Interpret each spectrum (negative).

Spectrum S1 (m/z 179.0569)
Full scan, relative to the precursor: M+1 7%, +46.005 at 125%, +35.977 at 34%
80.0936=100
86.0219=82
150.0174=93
Tentative composition C7H7N4O2-. Eluted at 15.2 min. Energy setting: 53.

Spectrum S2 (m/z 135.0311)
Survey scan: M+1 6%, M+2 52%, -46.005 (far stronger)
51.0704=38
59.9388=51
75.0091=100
Tentative composition C5H3N4O-. Eluted at 15.2 min. Energy setting: 53.

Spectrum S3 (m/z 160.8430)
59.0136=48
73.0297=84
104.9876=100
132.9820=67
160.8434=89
Reads as inorganic or metal-containing ion. This scan alone may not settle the call. The spectrum may be mixed. Eluted at 15.2 min. Energy setting: 53.

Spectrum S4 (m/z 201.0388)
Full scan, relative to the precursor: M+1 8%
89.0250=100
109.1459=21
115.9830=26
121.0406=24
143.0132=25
Tentative composition C7H6N4NaO2-. Another ion of the same compound would help confirm this. Eluted at 15.2 min. Energy setting: 53.
Fragment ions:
  121.0406: C6H5N2O- (CHN2NaO lost)

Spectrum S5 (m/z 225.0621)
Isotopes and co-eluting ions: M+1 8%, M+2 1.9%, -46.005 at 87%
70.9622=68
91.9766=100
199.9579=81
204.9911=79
Tentative composition C8H9N4O4-. Another ion of the same compound would help confirm this. Some main peaks are unassigned, so the spectrum may be mixed. Eluted at 15.3 min. Energy setting: 53.

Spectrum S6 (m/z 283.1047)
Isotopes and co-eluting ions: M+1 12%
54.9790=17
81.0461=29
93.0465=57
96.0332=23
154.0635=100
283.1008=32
[M-H]- of C11H16N4O5; a weak lead is gamma-Glu-His, NC(CCC(=O)NC(Cc1cnc[nH]1)C(=O)O)C(=O)O or something close to it. Class: Carboxylic acids and derivatives. Eluted at 15.3 min. Energy setting: 53.
Ranked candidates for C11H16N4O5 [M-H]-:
  gamma-Glu-His, NC(CCC(=O)NC(Cc1cnc[nH]1)C(=O)O)C(=O)O: 35%
  COC(=O)CCNC(=O)NC(Cc1cnc[nH]1)C(=O)O: 12%
  O=C(CO)NCCC(=O)NC(Cc1cnc[nH]1)C(=O)O (in silico): 5%
  not listed: 48%
Fragment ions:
  154.0635: C6H8N3O2-
  96.0332: C4H4N2O-•
  93.0465: C5H5N2-
  81.0461: C4H5N2-

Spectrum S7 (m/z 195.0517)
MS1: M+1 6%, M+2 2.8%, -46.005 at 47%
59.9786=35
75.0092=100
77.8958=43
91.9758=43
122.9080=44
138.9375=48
Tentative composition C7H7N4O3-. Some main peaks are unassigned, so the spectrum may be mixed. Eluted at 15.3 min. Energy setting: 53.

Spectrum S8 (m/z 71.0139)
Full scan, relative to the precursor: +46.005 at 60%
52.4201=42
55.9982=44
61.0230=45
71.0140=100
Tentative composition C3H3O2-. Possibly formed in the source. Some main peaks are unassigned, so the spectrum may be mixed. Eluted at 15.3 min. Energy setting: 53.

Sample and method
Source: Rattus norvegicus
Acquired on: Thermo Q Exactive Orbitrap
Run details: time: 3 weeks treatment; dose: 15 mg/kg/day; material: serum; treatment: fluoxetine; health: control (group housed); group: Control
Project: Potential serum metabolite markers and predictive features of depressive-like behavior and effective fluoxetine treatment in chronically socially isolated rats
